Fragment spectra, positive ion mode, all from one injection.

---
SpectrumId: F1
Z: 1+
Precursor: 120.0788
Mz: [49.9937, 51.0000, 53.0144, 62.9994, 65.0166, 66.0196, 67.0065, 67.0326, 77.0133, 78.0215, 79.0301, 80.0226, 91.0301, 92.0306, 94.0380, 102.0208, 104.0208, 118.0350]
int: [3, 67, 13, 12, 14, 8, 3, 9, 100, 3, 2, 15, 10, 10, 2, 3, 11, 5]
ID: No confident formula. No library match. tR 1.5 min.

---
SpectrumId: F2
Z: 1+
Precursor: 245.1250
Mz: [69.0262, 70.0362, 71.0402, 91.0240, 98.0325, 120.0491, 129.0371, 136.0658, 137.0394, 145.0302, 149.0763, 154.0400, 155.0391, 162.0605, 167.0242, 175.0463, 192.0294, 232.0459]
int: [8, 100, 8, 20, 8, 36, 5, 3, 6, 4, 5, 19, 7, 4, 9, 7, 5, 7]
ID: Best ion formula, uncertain: C14H17N2O2+. This scan alone may not settle the call. Much of the strong signal is not assigned to this ion. tR 1.3 min.

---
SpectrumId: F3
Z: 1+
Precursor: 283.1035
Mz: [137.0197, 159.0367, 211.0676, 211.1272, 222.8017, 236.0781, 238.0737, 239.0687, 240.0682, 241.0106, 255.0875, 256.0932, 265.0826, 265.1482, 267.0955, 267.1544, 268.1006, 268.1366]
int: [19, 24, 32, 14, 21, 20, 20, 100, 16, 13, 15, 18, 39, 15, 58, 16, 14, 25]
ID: Best ion formula, uncertain: C16H15N2O3+. This scan alone may not settle the call. tR 1.1 min.

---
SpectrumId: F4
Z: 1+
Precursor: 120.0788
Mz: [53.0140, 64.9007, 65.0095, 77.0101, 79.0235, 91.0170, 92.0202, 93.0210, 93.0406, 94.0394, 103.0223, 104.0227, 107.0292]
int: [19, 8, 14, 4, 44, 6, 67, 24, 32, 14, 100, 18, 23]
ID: Best ion formula, uncertain: C6H11NNa+. This ion alone may not settle the call. Much of the strong signal is not assigned to this ion. tR 1.3 min.

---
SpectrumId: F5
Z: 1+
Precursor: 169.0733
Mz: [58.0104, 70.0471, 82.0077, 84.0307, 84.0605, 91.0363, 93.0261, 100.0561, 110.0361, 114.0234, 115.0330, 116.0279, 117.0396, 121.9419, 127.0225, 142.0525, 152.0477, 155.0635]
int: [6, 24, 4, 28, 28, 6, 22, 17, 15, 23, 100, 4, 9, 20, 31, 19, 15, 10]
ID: Best ion formula, uncertain: C9H10N2Na+. This ion alone may not settle the call. tR 1.1 min.

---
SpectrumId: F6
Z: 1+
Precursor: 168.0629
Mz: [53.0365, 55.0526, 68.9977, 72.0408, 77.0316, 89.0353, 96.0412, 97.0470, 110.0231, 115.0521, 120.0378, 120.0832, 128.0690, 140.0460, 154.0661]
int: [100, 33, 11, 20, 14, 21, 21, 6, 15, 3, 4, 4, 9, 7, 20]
label: [null, "C4H7+", "C3HO2+", null, null, null, "C3H7NNaO+", null, null, null, null, null, null, null, null]
ID: Ion C6H11NNaO3+, likely [M+Na]+ of C6H11NO3; structure open. This scan alone may not settle the call. tR 1.6 min.

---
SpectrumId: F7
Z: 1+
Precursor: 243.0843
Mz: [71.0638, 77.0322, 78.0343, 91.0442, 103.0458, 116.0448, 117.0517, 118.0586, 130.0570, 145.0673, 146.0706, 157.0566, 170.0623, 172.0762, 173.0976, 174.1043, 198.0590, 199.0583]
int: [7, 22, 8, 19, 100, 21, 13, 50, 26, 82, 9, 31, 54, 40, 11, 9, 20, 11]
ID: The ion is C12H11N4O2+. This scan alone may not settle the call. Much of the strong signal is not assigned to this ion. tR 1.3 min.

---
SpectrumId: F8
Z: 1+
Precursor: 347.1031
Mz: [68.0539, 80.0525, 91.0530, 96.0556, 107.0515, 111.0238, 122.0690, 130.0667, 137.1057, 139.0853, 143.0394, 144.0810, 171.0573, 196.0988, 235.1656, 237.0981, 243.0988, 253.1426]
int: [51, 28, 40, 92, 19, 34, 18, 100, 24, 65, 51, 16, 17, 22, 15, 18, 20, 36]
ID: Best ion formula, uncertain: C20H16ClN4+. This scan alone may not settle the call. Much of the strong signal is not assigned to this ion. tR 1.2 min.

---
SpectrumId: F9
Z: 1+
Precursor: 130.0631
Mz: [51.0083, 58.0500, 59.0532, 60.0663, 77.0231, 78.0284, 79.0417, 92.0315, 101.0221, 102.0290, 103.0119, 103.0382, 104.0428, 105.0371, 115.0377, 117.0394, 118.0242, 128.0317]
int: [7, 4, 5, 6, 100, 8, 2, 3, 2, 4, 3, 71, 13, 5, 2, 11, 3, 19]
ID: Small ions: 103.0382 C4H7O3+, 77.0231 C2H5O3+. No confident formula. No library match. tR 1.0 min.

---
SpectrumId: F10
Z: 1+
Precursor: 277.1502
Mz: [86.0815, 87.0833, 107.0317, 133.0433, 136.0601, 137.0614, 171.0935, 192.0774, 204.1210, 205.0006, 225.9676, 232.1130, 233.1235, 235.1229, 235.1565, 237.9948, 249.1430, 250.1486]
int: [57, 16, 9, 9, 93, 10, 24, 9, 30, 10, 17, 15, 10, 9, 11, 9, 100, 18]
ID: The ion is C13H22N2NaO3+. This ion alone may not settle the call. tR 1.1 min.

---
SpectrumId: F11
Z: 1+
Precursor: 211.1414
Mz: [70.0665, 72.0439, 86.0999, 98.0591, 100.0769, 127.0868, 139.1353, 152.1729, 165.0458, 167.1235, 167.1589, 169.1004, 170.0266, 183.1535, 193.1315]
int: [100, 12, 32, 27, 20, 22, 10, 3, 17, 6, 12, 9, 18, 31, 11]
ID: Losses from the precursor: H2O to 193.1315. Small ions: 100.0769 C5H10NO+, 72.0439 C3H6NO+, 70.0665 C4H8N+. No confident formula. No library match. tR 1.3 min.

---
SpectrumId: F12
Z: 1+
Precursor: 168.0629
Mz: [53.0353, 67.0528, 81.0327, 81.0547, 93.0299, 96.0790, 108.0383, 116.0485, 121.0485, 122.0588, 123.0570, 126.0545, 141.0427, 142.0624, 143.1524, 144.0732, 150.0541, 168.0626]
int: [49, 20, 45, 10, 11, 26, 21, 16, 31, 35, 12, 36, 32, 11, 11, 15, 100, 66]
label: [null, null, "C5H5O+", null, "C4H6NaO+", null, null, null, null, "C5H9NNaO+", null, "C6H8NO2+", null, null, null, null, null, "C6H11NNaO3+ precursor"]
ID: Ion C6H11NNaO3+, likely [M+Na]+ of C6H11NO3; structure open. This scan alone may not settle the call. tR 1.6 min.

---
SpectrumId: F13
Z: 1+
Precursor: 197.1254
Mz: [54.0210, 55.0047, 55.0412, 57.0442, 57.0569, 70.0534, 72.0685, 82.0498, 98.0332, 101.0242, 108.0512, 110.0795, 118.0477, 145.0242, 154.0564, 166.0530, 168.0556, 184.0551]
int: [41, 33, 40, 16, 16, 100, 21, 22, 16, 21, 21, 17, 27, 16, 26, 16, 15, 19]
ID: Small ions: 57.0442 C2H5N2+. No confident formula. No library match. tR 1.0 min.

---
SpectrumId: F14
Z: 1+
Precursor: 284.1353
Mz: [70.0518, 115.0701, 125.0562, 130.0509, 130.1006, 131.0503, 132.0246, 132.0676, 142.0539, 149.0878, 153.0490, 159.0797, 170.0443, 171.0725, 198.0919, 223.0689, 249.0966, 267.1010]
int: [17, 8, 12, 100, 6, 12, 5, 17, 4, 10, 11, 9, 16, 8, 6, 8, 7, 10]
label: [null, null, null, null, null, "C9H7O+", null, null, null, null, null, "C11H11O+", null, null, "C13H12NO+", null, null, null]
ID: Ion C16H18N3O2+, likely [M+H]+ of C16H17N3O2; structure open. This scan alone may not settle the call. tR 1.4 min.
Possible structures for C16H17N3O2 [M+H]+ (probability): cyclo(L-Trp-L-Pro), O=C1NC(Cc2c[nH]c3ccccc23)C(=O)N2CCCC12 (26%) | none of these (74%)

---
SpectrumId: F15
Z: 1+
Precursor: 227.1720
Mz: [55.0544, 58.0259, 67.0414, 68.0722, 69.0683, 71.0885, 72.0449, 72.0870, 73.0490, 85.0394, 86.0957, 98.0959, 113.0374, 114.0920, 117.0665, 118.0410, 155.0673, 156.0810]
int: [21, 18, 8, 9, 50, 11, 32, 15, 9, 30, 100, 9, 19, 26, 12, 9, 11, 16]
label: ["C4H7+", null, null, null, "C5H9+", null, "C3H6NO+", null, null, "C3H5N2O+", "C5H12N+", "C6H12N+", "C9H5+", "C6H12NO+", "C4H9N2O2+", null, null, null]
ID: Ion C12H23N2O2+, likely [M+H]+ of C12H22N2O2; structure open. This scan alone may not settle the call. tR 1.5 min.

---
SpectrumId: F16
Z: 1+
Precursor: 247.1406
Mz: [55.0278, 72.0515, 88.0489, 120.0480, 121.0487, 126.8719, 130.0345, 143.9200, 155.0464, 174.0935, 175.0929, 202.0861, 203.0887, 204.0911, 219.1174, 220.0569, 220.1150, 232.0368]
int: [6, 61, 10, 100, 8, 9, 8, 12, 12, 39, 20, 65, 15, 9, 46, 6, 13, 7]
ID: Best ion formula, uncertain: C14H19N2O2+. This scan alone may not settle the call. tR 1.4 min.

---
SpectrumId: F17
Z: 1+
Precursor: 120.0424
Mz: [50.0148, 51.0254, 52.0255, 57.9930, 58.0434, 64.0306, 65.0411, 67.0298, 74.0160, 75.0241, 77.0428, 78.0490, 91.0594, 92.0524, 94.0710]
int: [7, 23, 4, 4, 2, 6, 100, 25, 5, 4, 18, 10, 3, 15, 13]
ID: Best ion formula, uncertain: C5H7NNaO+. This ion alone may not settle the call. Much of the strong signal is not assigned to this ion. tR 1.3 min.

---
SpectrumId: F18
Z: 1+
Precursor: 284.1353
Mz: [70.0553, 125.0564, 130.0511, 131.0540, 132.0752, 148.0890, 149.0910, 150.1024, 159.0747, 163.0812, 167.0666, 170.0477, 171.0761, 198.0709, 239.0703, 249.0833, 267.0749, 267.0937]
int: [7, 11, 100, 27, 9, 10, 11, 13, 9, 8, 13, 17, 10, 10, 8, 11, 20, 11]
label: [null, null, null, null, "C4H10N3O2+", null, null, "C8H12N3+", null, null, null, null, null, null, null, null, null, null]
ID: Ion C16H18N3O2+, likely [M+H]+ of C16H17N3O2; structure open. This scan alone may not settle the call. tR 1.4 min.
Possible structures for C16H17N3O2 [M+H]+ (probability): cyclo(L-Trp-L-Pro), O=C1NC(Cc2c[nH]c3ccccc23)C(=O)N2CCCC12 (26%) | none of these (74%)

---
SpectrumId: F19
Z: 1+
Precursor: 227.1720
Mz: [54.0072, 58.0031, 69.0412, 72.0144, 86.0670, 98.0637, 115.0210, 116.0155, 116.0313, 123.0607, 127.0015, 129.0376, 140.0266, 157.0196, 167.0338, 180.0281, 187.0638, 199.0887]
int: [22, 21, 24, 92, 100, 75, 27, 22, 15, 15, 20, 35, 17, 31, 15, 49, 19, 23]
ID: Best ion formula, uncertain: C12H23N2O2+. This scan alone may not settle the call. Much of the strong signal is not assigned to this ion. tR 1.5 min.

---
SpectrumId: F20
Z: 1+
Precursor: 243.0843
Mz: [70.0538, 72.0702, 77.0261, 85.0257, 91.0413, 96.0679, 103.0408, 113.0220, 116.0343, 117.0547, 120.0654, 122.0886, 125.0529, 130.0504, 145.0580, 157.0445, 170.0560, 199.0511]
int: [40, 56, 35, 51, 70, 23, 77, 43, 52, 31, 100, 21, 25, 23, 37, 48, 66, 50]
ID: Best ion formula, uncertain: C12H11N4O2+. This scan alone may not settle the call. tR 1.4 min.

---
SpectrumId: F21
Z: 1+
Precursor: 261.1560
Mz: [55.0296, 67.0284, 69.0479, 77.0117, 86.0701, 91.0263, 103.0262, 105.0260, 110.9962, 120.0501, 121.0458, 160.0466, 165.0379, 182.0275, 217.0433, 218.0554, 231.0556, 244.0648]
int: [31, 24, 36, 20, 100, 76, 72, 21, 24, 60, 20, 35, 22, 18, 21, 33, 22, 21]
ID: Best ion formula, uncertain: C15H21N2O2+. This scan alone may not settle the call. Much of the strong signal is not assigned to this ion. tR 1.5 min.

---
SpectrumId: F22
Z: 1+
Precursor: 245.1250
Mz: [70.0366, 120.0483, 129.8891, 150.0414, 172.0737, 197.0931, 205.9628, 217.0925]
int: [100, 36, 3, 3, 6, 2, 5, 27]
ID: Best ion formula, uncertain: C14H17N2O2+. This scan alone may not settle the call. tR 1.3 min.

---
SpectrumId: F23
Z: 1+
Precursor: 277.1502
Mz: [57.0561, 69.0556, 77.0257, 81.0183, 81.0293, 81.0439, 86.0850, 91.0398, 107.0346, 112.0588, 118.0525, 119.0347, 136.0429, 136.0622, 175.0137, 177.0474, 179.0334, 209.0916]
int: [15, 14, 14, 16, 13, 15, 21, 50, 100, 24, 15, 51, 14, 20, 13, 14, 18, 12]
label: [null, null, null, null, null, "C4H5N2+", null, "C3H7O3+", null, null, null, null, null, null, null, null, null, null]
ID: Best ion formula, uncertain: C13H22N2NaO3+. This ion alone may not settle the call. tR 1.1 min.

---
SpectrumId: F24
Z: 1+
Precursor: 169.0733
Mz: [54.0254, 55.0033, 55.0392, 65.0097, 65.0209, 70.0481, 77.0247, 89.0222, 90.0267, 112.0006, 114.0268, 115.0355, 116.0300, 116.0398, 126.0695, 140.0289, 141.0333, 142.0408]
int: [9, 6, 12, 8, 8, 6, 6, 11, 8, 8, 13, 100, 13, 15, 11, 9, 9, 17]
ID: Best ion formula, uncertain: C9H10N2Na+. This ion alone may not settle the call. Much of the strong signal is not assigned to this ion. tR 1.1 min.

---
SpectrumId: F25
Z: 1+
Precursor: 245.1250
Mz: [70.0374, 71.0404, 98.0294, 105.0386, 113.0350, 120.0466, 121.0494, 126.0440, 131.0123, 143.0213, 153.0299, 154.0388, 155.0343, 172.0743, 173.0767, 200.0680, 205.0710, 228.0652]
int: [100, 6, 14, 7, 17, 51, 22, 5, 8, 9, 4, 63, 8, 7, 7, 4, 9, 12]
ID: Best ion formula, uncertain: C14H17N2O2+. This scan alone may not settle the call. Much of the strong signal is not assigned to this ion. tR 1.3 min.

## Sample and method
Species: Antarctic bacteria
Mass spectrometer: Agilent QTOF
Dataset: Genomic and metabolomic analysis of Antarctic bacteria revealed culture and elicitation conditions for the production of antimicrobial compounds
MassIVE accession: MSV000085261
